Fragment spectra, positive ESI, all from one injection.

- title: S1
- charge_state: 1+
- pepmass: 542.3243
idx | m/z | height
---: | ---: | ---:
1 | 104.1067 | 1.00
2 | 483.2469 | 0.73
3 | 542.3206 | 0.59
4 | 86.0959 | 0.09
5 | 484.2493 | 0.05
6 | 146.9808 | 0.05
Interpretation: Ion C26H50NNaO7P+, likely [M+Na]+ of C26H50NO7P; structure open. Likely class: Glycerophospholipids. Observed at 39.5 min.
Assigned peaks: m/z 86.0959 C5H12N+; m/z 104.1067 C5H14NO+; m/z 146.9808 C2H5NaO4P+; m/z 483.2469 C23H41NaO7P+ loss of C3H9N; m/z 542.3206 C26H50NNaO7P+ (precursor)

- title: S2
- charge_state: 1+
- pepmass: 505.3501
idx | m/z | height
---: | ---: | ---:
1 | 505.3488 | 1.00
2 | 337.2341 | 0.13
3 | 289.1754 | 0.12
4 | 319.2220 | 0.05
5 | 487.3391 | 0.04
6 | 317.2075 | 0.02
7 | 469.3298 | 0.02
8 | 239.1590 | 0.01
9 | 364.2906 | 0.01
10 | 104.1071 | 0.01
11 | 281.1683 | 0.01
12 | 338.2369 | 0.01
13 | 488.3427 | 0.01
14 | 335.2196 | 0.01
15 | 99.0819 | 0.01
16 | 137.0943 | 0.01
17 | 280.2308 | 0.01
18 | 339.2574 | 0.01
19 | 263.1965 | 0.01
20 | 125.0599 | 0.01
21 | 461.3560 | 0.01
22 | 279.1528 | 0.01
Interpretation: Best ion formula, uncertain: C28H50NaO6+. Observed at 39.6 min.
Assigned peaks: m/z 125.0599 C7H9O2+; m/z 137.0943 C7H14NaO+; m/z 263.1965 C15H28NaO2+; m/z 289.1754 C16H26NaO3+; m/z 317.2075 C18H30NaO3+; m/z 337.2341 C18H34NaO4+; m/z 487.3391 C28H48NaO5+ loss of H2O; m/z 505.3488 C28H50NaO6+ (precursor)

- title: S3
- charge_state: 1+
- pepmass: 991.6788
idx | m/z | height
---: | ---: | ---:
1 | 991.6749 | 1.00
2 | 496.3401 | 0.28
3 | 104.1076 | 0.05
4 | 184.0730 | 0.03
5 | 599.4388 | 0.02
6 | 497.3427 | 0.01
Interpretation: Best ion formula, uncertain: C48H101N2O14P2+. Likely class: Glycerophospholipids. Observed at 39.7 min.
Assigned peaks: m/z 104.1076 C5H14NO+; m/z 184.0730 C5H15NO4P+; m/z 599.4388 C29H64N2O8P+; m/z 991.6749 C48H101N2O14P2+ (precursor)

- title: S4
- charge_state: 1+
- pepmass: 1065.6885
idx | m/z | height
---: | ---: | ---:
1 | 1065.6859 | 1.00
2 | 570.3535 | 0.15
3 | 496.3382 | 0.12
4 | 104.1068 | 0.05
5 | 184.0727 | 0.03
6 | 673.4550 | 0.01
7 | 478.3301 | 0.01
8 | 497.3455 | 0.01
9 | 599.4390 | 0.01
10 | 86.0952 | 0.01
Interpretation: Best ion formula, uncertain: C52H104N2NaO14P2+. Another ion of the same compound would help confirm this. Observed at 39.8 min.
Assigned peaks: m/z 104.1068 C5H14NO+; m/z 1065.6859 C52H104N2NaO14P2+ (precursor)

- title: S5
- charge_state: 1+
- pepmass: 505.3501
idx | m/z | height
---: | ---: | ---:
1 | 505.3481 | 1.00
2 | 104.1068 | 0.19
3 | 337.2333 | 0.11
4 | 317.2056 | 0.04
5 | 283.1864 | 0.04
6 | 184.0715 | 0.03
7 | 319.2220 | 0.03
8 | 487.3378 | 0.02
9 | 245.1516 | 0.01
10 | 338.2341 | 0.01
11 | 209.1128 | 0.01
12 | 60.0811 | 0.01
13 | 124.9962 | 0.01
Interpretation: Best ion formula, uncertain: C28H50NaO6+. A better scan would help confirm this. Observed at 40.2 min.

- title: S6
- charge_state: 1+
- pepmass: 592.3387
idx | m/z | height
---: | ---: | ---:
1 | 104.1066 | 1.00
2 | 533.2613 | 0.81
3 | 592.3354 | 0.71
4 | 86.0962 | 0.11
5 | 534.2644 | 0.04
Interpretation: A weak lead: LPC 22:5, C30H52NO7P, [M+Na]+. Observed at 40.3 min.
Assigned peaks: m/z 86.0962 C5H12N+; m/z 104.1066 C5H14NO+; m/z 533.2613 C27H43NaO7P+ loss of C3H9N; m/z 592.3354 C30H52NNaO7P+ (precursor)

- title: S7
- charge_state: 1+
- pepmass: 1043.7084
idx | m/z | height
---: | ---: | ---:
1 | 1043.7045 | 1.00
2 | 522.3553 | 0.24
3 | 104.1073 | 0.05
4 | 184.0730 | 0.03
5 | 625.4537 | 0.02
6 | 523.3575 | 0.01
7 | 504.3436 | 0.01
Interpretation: Ion formula C52H105N2O14P2+; adduct and structure open. Observed at 40.4 min.

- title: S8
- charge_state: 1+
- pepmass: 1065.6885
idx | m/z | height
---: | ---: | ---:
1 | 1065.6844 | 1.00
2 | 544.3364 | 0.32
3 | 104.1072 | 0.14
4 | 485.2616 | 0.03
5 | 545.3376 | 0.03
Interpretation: Ion formula C52H104N2NaO14P2+; adduct and structure open. Observed at 40.4 min.

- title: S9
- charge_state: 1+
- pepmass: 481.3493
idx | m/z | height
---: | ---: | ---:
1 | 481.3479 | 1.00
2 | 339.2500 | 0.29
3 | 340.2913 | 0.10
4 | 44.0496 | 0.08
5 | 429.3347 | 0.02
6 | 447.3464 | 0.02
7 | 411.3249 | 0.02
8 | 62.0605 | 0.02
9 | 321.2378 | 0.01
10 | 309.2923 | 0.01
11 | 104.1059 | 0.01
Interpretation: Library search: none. No formula scored well. By mass alone: 62.0605 C2H8NO+, 44.0496 C2H6N+. Observed at 40.5 min.

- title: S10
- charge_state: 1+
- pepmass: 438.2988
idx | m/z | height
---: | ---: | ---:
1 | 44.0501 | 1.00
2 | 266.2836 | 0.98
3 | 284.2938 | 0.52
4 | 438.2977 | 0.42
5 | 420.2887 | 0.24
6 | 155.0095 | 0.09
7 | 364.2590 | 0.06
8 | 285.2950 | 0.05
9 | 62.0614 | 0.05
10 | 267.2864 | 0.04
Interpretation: Likely the lipid LPE O-16:1 (C21H44NO6P, [M+H]+). Observed at 40.7 min.
Assigned peaks: m/z 44.0501 C2H6N+; m/z 155.0095 C3H8O5P+; m/z 266.2836 C18H36N+; m/z 284.2938 C18H38NO+; m/z 364.2590 C18H39NO4P+ loss of C3H6O2; m/z 438.2977 C21H45NO6P+ (precursor)

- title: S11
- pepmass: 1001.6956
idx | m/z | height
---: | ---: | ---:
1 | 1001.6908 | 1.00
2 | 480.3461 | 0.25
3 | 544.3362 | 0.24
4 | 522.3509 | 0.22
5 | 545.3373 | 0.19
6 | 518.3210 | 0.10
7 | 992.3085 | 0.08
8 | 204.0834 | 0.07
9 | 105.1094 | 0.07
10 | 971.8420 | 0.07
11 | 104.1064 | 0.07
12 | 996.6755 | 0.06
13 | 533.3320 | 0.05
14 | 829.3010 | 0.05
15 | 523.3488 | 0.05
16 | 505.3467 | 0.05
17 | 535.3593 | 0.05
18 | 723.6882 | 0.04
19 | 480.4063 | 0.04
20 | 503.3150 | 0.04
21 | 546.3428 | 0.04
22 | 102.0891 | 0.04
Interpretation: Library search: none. No formula scored well. By mass alone: 104.1064 C5H14NO+. Commonly read as 104.1064 (choline), though other structures fit. Observed at 40.8 min.

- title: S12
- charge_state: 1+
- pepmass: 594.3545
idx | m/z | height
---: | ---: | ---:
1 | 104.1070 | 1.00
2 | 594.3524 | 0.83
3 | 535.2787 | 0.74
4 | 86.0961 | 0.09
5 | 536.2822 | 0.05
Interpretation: A weak lead: LPC 22:4, C30H54NO7P, [M+Na]+. Observed at 40.9 min.
Assigned peaks: m/z 86.0961 C5H12N+; m/z 104.1070 C5H14NO+; m/z 535.2787 C27H45NaO7P+ loss of C3H9N; m/z 594.3524 C30H54NNaO7P+ (precursor)

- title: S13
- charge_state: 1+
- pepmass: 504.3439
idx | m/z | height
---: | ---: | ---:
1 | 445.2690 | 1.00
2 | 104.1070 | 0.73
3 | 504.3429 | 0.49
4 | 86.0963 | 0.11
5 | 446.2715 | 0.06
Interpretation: A weak lead: LPC O-16:0, C24H52NO6P, [M+Na]+. Observed at 41.0 min.
Assigned peaks: m/z 86.0963 C5H12N+; m/z 104.1070 C5H14NO+; m/z 445.2690 C21H43NaO6P+ loss of C3H9N; m/z 504.3429 C24H52NNaO6P+ (precursor)

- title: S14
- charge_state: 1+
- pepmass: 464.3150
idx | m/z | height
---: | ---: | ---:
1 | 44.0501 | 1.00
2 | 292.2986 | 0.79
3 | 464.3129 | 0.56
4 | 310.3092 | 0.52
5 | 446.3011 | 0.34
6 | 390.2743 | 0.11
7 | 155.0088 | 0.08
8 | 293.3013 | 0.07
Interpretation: Likely the lipid LPE O-18:2 (C23H46NO6P, [M+H]+). Observed at 41.2 min.
Assigned peaks: m/z 44.0501 C2H6N+; m/z 292.2986 C20H38N+; m/z 310.3092 C20H40NO+; m/z 390.2743 C20H41NO4P+ loss of C3H6O2; m/z 446.3011 C23H45NO5P+ loss of H2O; m/z 464.3129 C23H47NO6P+ (precursor)

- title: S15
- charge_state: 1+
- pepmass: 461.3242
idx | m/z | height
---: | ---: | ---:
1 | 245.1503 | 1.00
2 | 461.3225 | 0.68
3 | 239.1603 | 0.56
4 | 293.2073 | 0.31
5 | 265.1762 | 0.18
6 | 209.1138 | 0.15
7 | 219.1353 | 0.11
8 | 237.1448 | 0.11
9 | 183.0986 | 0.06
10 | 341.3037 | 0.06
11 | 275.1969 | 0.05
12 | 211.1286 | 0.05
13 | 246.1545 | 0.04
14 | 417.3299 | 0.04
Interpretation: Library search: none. Ranked ion formulas (unconfirmed): C26H46NaO5+ (80% of fragment height). Observed at 41.3 min.

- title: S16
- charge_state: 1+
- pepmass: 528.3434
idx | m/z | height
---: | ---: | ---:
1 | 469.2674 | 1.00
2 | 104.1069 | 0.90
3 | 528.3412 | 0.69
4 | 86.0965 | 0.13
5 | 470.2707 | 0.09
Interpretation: Likely the lipid LPC O-18:2 (C26H52NO6P, [M+Na]+). Observed at 41.3 min.
Assigned peaks: m/z 86.0965 C5H12N+; m/z 104.1069 C5H14NO+; m/z 469.2674 C23H43NaO6P+ loss of C3H9N; m/z 528.3412 C26H52NNaO6P+ (precursor)

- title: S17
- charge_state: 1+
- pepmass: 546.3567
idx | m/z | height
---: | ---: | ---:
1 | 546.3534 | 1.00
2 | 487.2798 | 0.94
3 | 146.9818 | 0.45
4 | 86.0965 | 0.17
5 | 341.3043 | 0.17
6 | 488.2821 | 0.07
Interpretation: Likely the lipid LPC 18:0 (C26H54NO7P, [M+Na]+). Observed at 41.4 min.
Assigned peaks: m/z 86.0965 C5H12N+; m/z 146.9818 C2H5NaO4P+; m/z 341.3043 C21H41O3+; m/z 487.2798 C23H45NaO7P+ loss of C3H9N; m/z 546.3534 C26H54NNaO7P+ (precursor)

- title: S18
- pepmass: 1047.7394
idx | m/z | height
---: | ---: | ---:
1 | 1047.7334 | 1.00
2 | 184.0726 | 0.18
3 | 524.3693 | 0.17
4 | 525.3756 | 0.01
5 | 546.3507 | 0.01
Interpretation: Best ion formula, uncertain: C52H109N2O14P2+. Observed at 41.5 min.
Assigned peaks: m/z 184.0726 C5H15NO4P+; m/z 1047.7334 C52H109N2O14P2+ (precursor)

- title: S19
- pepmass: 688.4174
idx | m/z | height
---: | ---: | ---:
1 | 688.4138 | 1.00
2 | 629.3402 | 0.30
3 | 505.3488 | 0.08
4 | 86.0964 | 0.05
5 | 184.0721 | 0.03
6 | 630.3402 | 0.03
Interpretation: A weak lead: PC 25:1;O2, C33H64NO10P, [M+Na]+. Observed at 41.6 min.
Assigned peaks: m/z 86.0964 C5H12N+; m/z 629.3402 C30H55NaO10P+ loss of C3H9N; m/z 688.4138 C33H64NNaO10P+ (precursor)

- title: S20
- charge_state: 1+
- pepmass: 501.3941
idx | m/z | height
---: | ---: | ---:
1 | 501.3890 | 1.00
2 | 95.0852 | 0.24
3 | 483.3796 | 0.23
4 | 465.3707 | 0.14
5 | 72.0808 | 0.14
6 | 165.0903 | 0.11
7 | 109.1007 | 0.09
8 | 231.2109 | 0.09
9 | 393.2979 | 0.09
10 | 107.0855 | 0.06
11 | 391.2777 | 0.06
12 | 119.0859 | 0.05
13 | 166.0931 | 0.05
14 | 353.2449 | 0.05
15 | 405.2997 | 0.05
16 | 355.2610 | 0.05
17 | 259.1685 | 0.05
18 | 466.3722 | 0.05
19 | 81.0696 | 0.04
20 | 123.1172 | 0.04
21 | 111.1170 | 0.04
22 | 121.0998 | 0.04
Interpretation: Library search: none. No formula scored well. Precursor loses 2 H2O to 465.3707. By mass alone: 123.1172 C9H15+, 119.0859 C9H11+, 111.1170 C8H15+, 109.1007 C8H13+, 107.0855 C8H11+, 95.0852 C7H11+, 81.0696 C6H9+, 72.0808 C4H10N+. Observed at 41.7 min.

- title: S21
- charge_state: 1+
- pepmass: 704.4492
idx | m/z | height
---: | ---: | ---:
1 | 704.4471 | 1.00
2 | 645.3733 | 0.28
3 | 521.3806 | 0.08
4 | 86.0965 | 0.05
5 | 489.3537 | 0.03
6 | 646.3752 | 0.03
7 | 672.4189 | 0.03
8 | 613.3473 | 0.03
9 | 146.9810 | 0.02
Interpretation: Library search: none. No formula scored well. Precursor loses C3H9N to 645.3733. By mass alone: 86.0965 C5H12N+. Observed at 41.9 min.

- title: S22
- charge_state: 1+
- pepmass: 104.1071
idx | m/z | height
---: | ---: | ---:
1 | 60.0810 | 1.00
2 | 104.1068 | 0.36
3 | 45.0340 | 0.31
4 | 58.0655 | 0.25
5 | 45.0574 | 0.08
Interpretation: Likely Choline, C[N+](C)(C)CCO or a close isomer (C5H14NO, [M]+). Likely class: Organonitrogen compounds. Observed at 41.9 min.
Candidates for C5H14NO [M]+, with the chance of each: Choline, C[N+](C)(C)CCO, p=0.48; none of these, p=0.52
Assigned peaks: m/z 45.0340 C2H5O+ loss of C3H9N; m/z 58.0655 C3H8N+ loss of C2H6O; m/z 60.0810 C3H10N+ loss of C2H4O; m/z 104.1068 C5H14NO+ (precursor)

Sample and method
Species: Homo sapiens
Mass spectrometer: 6545 Q-TOF LC/MS
Dataset: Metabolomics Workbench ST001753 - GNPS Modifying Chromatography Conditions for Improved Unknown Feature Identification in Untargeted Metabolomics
Keywords: GNPS
Repository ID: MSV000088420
